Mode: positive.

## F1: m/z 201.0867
peakList = [(84.0457, 999, "C4H6NO+ loss of C4H7NO3"), (56.0517, 188), (183.0971, 179), (123.0914, 121, "C7H11N2+ loss of CH2O4"), (90.0558, 120, "C3H8NO2+ loss of C5H5NO2"), (155.0818, 95, "C7H11N2O2+ loss of CH2O2"), (139.1057, 85), (201.0861, 80, "C8H13N2O4+ (precursor)"), (70.0664, 80, "C4H8N+ loss of C4H5NO4"), (122.0793, 44), (68.0571, 40), (72.0818, 36), (165.0204, 35), (138.1046, 32), (127.0857, 31), (184.1025, 28), (183.1248, 28), (110.0616, 27), (155.0997, 26), (86.0947, 24), (84.0831, 23), (54.0393, 23), (95.0667, 22), (138.0890, 20)]
Best ion formula, uncertain: C8H13N2O4+. The call may need more than this one scan. Retention time: 90 s.
Ranked candidates: 28% 2-[[(2S)-5-oxopyrrolidine-2-carbonyl]amino]propanoic acid, CC(NC(=O)C1CCC(=O)N1)C(=O)O as [M+H]+ | 7% r-glutamyl alanine, CC(NC(=O)C(N)CCC(=O)O)C(=O)O as [M+H-H2O]+ | 65% not listed

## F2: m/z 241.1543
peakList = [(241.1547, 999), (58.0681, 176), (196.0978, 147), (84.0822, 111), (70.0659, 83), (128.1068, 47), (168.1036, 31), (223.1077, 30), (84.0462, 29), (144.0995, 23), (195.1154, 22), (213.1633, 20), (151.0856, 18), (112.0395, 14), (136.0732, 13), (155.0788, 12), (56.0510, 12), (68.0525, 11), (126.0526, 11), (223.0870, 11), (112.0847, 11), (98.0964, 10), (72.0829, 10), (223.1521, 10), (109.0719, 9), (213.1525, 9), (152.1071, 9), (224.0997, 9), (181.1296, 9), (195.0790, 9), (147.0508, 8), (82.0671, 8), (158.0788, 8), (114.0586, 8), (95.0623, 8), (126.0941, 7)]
Best ion formula, uncertain: C12H21N2O3+. The call may need more than this one scan. Retention time: 89 s.

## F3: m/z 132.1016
peakList = [(86.0959, 999, "C5H12N+ loss of CH2O2"), (69.0708, 727, "C5H9+ loss of CH5NO2"), (56.0516, 627), (57.0596, 332), (55.0577, 122), (58.0671, 108), (70.0661, 85, "C4H8N+ loss of C2H6O2"), (55.0193, 79), (57.0242, 53), (59.0510, 51), (73.0652, 48, "C4H9O+ loss of C2H5NO"), (53.0037, 38), (73.0283, 34), (67.0549, 30), (84.0423, 30), (53.0415, 28), (72.0790, 27), (132.0981, 25), (71.0730, 25), (69.0353, 24), (87.0962, 21), (75.0329, 21), (68.0270, 20), (58.0506, 20)]
Best ion formula, uncertain: C6H14NO2+. Possibly formed in the source. Retention time: 92 s.

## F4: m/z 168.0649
peakList = [(96.0454, 999, "C5H6NO+ loss of C3H4O2"), (168.0654, 532, "C8H10NO3+ (precursor)"), (122.0606, 301, "C7H8NO+ loss of CH2O2"), (68.0522, 159), (78.0359, 131), (150.0572, 114), (94.0656, 44, "C6H8N+ loss of C2H2O3"), (94.0311, 41), (80.0507, 40, "C5H6N+ loss of C3H4O3"), (108.0467, 40), (95.0614, 35), (123.0648, 33), (77.0404, 29), (109.0533, 24), (104.0496, 23), (67.0447, 20), (95.0372, 20)]
Ion C8H10NO3+, likely [M+H]+ of C8H9NO3; structure open. This scan alone may not settle the call. Retention time: 85 s.

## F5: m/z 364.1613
peakList = [(364.1621, 999, "C16H22N5O5+ (precursor)"), (156.0763, 772, "C6H10N3O2+"), (181.0977, 591, "C9H13N2O2+ loss of C7H9N3O3"), (70.0665, 509), (110.0711, 351, "C5H8N3+"), (209.0896, 193, "C5H13N4O5+ loss of C11H9N"), (84.0455, 138, "C4H6NO+"), (235.1174, 93), (191.0782, 60, "C5H11N4O4+ loss of C11H11NO"), (166.0554, 56), (217.1176, 50), (163.0872, 47, "C9H11N2O+"), (253.1248, 40), (328.1472, 36), (191.1316, 33), (165.1052, 33), (346.1711, 33), (86.0959, 33, "C5H12N+"), (249.0965, 31), (95.0616, 30), (191.0868, 30), (83.0612, 29), (346.1326, 28), (248.0970, 28), (200.0722, 28), (120.0650, 28), (346.1518, 27), (318.1509, 26), (162.0998, 25), (232.1087, 25), (221.1094, 24), (214.0922, 24), (173.0910, 24), (300.1195, 23), (72.0816, 23), (233.0962, 22)]
Ion C16H22N5O5+, likely [M+H]+ of C16H21N5O5; structure open. Class: Polypeptides. Retention time: 89 s.
Ranked candidates: 17% O=C1CCC(C(=O)N2CCCC2C(=O)NC(Cc2cnc[nH]2)C(=O)O)N1 as [M+H]+ (in silico) | 8% NC(CCC(=O)O)C(=O)N1CCCC1C(=O)NC(Cc1cnc[nH]1)C(=O)O as [M+H-H2O]+ | 3% O=C1CCC(C(=O)NC(CC2C=NC=N2)C(=O)N2CCCC2C(=O)O)N1 as [M+H]+ | 72% not listed

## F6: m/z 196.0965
peakList = [(96.0454, 999, "C5H6NO+ loss of C5H8O2"), (55.0572, 485), (196.0961, 328, "C10H14NO3+ (precursor)"), (83.0498, 144, "C5H7O+ loss of C5H7NO2"), (68.0518, 133), (59.0523, 129), (178.0930, 128), (101.0608, 123, "C5H9O2+ loss of C5H5NO"), (110.0607, 84, "C6H8NO+ loss of C4H6O2"), (78.0349, 65, "C5H4N+ loss of C5H10O3"), (150.0992, 65), (136.0752, 55, "C8H10NO+ loss of C2H4O2"), (150.0531, 43), (77.0404, 43), (108.0443, 39), (122.0633, 39), (87.0445, 34), (134.0586, 31), (67.0427, 30), (112.0435, 25), (80.0522, 25), (126.0690, 24), (136.0477, 23), (94.0331, 22)]
Ion C10H14NO3+, likely [M+H]+ of C10H13NO3; structure open. This scan alone may not settle the call. Retention time: 91 s.

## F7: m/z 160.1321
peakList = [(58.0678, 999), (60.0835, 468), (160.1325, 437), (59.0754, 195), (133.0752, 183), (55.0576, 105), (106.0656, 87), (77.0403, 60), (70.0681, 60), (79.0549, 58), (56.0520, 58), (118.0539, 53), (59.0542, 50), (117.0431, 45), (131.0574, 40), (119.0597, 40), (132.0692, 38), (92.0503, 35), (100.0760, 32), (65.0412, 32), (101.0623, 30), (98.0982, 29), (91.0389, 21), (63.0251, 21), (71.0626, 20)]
Composition C8H18NO2+; not identified further. Much of the strong signal is not assigned to this ion. Retention time: 87 s.

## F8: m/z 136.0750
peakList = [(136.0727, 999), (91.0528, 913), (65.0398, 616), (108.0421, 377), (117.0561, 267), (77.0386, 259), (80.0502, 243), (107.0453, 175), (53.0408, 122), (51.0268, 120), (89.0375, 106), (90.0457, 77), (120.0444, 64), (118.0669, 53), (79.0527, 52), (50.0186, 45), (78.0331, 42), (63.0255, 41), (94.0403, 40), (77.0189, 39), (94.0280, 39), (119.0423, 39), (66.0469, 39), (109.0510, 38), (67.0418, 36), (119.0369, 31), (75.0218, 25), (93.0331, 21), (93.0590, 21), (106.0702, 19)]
Losses from the precursor: CH3NO to 91.0528. Low-mass fragments fit 80.0502 C5H6N+, 77.0386 C6H5+, 65.0398 C5H5+. Retention time: 86 s.

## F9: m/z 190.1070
peakList = [(144.1015, 999, "C7H14NO2+ loss of CH2O2"), (69.0722, 917), (98.0975, 829, "C6H12N+ loss of C2H4O4"), (56.0531, 421), (70.0671, 348), (76.0417, 249), (84.0451, 241, "C4H6NO+ loss of C4H10O3"), (130.0490, 129, "C5H8NO3+ loss of C3H8O"), (88.0404, 125, "C3H6NO2+ loss of C5H10O2"), (116.1069, 75, "C6H14NO+ loss of C2H2O3"), (60.0473, 61), (102.0549, 52, "C4H8NO2+ loss of C4H8O2"), (55.0567, 47), (68.0515, 40), (96.0796, 30), (81.0719, 29), (85.0893, 28), (86.0982, 26), (144.0490, 23), (83.0755, 21), (172.0971, 20)]
Best ion formula, uncertain: C8H16NO4+. Another ion of the same compound would help confirm this. Retention time: 90 s.

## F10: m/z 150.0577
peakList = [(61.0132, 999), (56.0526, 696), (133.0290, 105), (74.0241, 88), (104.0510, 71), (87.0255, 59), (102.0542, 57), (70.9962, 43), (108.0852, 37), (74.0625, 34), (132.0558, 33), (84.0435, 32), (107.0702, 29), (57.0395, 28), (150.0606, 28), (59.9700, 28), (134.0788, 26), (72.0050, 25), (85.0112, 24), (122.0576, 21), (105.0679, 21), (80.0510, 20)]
Composition C5H12NO2S+; not identified further. This scan alone may not settle the call. Much of the strong signal is not assigned to this ion. Retention time: 89 s.

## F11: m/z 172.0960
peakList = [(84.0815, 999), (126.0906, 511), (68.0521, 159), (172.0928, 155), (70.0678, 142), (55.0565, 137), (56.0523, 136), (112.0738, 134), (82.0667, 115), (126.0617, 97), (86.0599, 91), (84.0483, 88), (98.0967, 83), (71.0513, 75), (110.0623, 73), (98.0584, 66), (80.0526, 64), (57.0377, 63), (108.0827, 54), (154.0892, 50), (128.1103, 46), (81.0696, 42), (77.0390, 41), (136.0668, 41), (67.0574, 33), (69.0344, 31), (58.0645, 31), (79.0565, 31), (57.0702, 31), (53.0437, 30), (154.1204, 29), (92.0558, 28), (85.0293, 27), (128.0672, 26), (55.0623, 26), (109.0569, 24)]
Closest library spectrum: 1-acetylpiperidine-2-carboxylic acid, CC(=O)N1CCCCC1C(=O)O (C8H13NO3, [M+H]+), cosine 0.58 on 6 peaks; too weak to name it. Tentative formulas, best first: C8H14NO3+ (score 0.92, explains 32%). Top candidate: [M+H]+ of C8H13NO3. If C8H14NO3+: peaks explained: 126.0906 C7H12NO+, 98.0967 C6H12N+, 86.0599 C4H8NO+, 84.0815 C5H10N+, 81.0696 C6H9+, 77.0390 C6H5+. Losses from the precursor: CH2O2 to 126.0906. Retention time: 85 s.

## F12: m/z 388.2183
peakList = [(84.0459, 999), (259.0913, 975), (241.0805, 968, "C8H11N5O4+•"), (130.0498, 743, "C5H8NO3+"), (148.0595, 439), (86.0969, 314, "C5H12N+"), (257.1206, 253), (242.1502, 247, "C11H20N3O3+ loss of C5H10N2O3"), (195.0754, 236), (167.0807, 186), (131.1178, 184, "C6H15N2O+"), (213.0854, 183, "C7H11N5O3+•"), (180.1001, 173), (223.0717, 160), (304.1675, 156), (258.1102, 146), (136.0755, 145, "C8H10NO+"), (266.9983, 144), (102.0551, 143, "C4H8NO2+"), (147.0772, 143, "C5H11N2O3+"), (208.0939, 135, "C6H14N3O5+ loss of C10H16N2O"), (225.1226, 132), (179.1179, 117, "C10H15N2O+"), (129.0638, 116), (250.9678, 116), (388.2133, 114), (209.1291, 109, "C11H17N2O2+ loss of C5H13N3O4"), (182.0802, 108), (240.0998, 102), (355.0692, 81), (334.1768, 80), (165.0540, 79), (183.0792, 68), (207.1101, 68, "C6H15N4O4+ loss of C10H15NO2"), (83.0626, 59), (145.0667, 58)]
Ion C16H30N5O6+, likely [M+H]+ of C16H29N5O6; structure open. Retention time: 88 s.

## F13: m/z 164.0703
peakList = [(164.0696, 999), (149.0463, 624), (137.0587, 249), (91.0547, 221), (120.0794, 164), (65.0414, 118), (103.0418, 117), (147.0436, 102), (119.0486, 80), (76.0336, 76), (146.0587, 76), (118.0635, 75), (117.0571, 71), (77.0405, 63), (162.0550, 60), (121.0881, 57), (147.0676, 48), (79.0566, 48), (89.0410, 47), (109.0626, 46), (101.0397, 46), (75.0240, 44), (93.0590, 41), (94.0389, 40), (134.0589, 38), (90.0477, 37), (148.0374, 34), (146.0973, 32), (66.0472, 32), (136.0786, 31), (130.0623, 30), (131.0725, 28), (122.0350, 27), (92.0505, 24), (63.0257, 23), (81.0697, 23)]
Composition C9H10NO2+; not identified further. Another ion of the same compound would help confirm this. Retention time: 91 s.

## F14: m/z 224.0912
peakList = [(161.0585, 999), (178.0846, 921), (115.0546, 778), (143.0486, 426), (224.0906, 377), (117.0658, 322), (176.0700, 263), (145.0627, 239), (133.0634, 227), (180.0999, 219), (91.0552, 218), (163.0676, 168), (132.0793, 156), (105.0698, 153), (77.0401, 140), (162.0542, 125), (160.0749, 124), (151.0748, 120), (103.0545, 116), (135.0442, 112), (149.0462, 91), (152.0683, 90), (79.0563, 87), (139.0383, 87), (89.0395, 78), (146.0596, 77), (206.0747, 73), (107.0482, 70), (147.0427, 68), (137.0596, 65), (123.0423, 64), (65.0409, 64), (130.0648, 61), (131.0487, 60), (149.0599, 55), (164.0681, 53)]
Best ion formula, uncertain: C11H14NO4+. The call may need more than this one scan. Retention time: 85 s.

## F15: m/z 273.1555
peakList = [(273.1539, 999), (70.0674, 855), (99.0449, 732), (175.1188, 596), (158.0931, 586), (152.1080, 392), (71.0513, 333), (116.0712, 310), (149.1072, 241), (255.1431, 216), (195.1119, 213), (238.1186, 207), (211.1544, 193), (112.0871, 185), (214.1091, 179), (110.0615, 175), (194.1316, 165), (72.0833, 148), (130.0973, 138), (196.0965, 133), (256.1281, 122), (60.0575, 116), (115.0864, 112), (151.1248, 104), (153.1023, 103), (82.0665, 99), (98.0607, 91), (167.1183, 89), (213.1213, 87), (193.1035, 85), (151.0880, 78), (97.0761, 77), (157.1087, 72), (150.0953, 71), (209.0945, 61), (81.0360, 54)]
Losses from the precursor: H2O + NH3 to 238.1186. Low-mass fragments fit 149.1072 C9H13N2+, 130.0973 C5H12N3O+, 116.0712 C5H10NO2+, 115.0864 C5H11N2O+, 98.0607 C5H8NO+, 97.0761 C5H9N2+, 82.0665 C5H8N+. Retention time: 87 s.

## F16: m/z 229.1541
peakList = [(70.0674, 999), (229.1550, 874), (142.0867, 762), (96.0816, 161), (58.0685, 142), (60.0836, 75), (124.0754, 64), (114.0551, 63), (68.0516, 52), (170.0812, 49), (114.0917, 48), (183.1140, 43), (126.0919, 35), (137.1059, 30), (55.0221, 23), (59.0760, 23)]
Best ion formula, uncertain: C11H21N2O3+. Another ion of the same compound would help confirm this. Retention time: 85 s.

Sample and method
Source given for the study: vinegar
Mass spectrometer: Agilent 5977B,  TripleTOF5600
This injection: material: commercial vinegar
Project: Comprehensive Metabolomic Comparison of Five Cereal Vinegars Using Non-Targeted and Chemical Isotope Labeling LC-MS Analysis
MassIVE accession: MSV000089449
